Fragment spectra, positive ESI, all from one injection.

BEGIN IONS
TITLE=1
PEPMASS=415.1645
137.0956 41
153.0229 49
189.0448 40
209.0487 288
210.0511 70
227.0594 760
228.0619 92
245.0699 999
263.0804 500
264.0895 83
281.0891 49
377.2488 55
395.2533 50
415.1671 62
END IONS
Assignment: Tentative formulas, best first: C17H27N4O6S+ 0.20. Retention time: 214 s.

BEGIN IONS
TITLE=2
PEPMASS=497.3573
214.1437 18 C11H20NO3+
237.1588 33
238.1609 19
361.2478 16
365.2425 43 C20H33N2O4+ (C7H16O2 lost)
379.2592 95 C21H35N2O4+ (C6H14O2 lost)
380.2618 22
461.3385 105 C27H45N2O4+ (2 H2O lost)
462.3399 29
479.3471 310 C27H47N2O5+ (H2O lost)
480.3523 71
495.2559 22
495.3414 47
497.3582 999 C27H49N2O6+ precursor
END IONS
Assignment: Best ion formula, uncertain: C27H49N2O6+. Retention time: 277 s.

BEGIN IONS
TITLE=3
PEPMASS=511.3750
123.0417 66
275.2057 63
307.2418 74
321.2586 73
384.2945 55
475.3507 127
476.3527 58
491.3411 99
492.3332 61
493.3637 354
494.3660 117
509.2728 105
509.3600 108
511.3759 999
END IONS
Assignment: Best ion formula, uncertain: C28H51N2O6+. Retention time: 300 s.

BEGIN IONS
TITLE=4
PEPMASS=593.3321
180.1011 999 C10H14NO2+
181.1053 120
281.1027 51
303.1698 391 C17H23N2O3+
304.1735 112
305.1786 58
307.2237 52 C14H31N2O5+
343.1653 114 C19H23N2O4+
344.1775 153 C24H24O2+•
468.2530 87 C31H34NO3+ (C2H11N3O3 lost)
529.3178 51 C32H41N4O3+ (CH2O2 + H2O lost)
577.3491 85
591.3183 90
593.3311 175 C33H45N4O6+ precursor
END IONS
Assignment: Tentatively Urobilinogen, CCC1=C(C)C(Cc2[nH]c(Cc3[nH]c(CC4NC(=O)C(C)=C4CC)c(C)c3CCC(=O)O)c(CCC(=O)O)c2C)NC1=O (C33H44N4O6, [M+H]+). Class: Tetrapyrroles and derivatives. Retention time: 323 s.
Candidates for C33H44N4O6 [M+H]+, with the chance of each: Urobilinogen, CCC1=C(C)C(Cc2[nH]c(Cc3[nH]c(CC4NC(=O)C(C)=C4CC)c(C)c3CCC(=O)O)c(CCC(=O)O)c2C)NC1=O (61%); CCC1=C(C)C(Cc2[nH]c(Cc3[nH]c(CC4NC(=O)C(CC)=C4C)c(C)c3CCC(=O)O)c(CCC(=O)O)c2C)NC1=O (6%); none of these (33%)

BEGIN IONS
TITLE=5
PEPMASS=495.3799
159.1158 76
224.1334 62
237.1178 74
315.1956 59
459.3568 84 C28H47N2O3+ (2 H2O lost)
475.3516 62
476.3484 102
477.3688 799 C28H49N2O4+ (H2O lost)
478.3343 64
478.3727 288
479.3804 60
493.2362 52
493.3633 282
495.3804 999 C28H51N2O5+ precursor
END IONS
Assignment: Best ion formula, uncertain: C28H51N2O5+. Retention time: 327 s.

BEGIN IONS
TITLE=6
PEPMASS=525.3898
125.0626 36
133.1000 43
135.0801 65 C9H11O+
177.1291 44
307.2381 54 C18H31N2O2+
321.2538 70 C19H33N2O2+
393.2755 41 C22H37N2O4+ (C7H16O2 lost)
407.2900 50 C23H39N2O4+ (C6H14O2 lost)
489.3811 65
507.3806 239 C29H51N2O5+ (H2O lost)
508.3816 60
523.3221 52
523.3695 63
525.3877 999 C29H53N2O6+ precursor
END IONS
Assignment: Best ion formula, uncertain: C29H53N2O6+. Retention time: 335 s.

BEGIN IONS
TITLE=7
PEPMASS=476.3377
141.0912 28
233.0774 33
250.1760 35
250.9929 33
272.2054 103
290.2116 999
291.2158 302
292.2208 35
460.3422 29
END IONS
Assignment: Tentative formulas, best first: C28H46NO5+ 0.68. Retention time: 353 s.

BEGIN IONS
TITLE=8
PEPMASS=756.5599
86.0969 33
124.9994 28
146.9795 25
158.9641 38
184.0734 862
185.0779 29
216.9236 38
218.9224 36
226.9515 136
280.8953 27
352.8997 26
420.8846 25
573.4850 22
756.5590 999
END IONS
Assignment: Tentative formulas, best first: C40H79NNaO10+ 0.12. Retention time: 560 s.

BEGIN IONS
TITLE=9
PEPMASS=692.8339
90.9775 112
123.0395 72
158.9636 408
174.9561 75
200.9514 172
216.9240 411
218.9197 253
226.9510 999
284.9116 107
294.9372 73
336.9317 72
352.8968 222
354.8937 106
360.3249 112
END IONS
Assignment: Likely inorganic or metal-containing ion. Retention time: 578 s.

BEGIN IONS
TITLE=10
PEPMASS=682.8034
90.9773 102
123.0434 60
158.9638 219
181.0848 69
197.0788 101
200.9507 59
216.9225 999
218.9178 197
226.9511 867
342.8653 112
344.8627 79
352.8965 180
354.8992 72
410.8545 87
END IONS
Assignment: Likely inorganic or metal-containing ion. Retention time: 709 s.

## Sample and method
Sample origin: Mus musculus
Instrument: maXis
Preparation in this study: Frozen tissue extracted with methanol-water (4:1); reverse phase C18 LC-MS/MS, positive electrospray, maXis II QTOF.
Medium: normal chow
Extract: methanol-water (4:1)
Treatment: gavage of labeled Leu-CA
Method: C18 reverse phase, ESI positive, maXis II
Material: colon
Latitude and longitude as deposited: 32.88 N, 117.23 W
Sex: male
Project: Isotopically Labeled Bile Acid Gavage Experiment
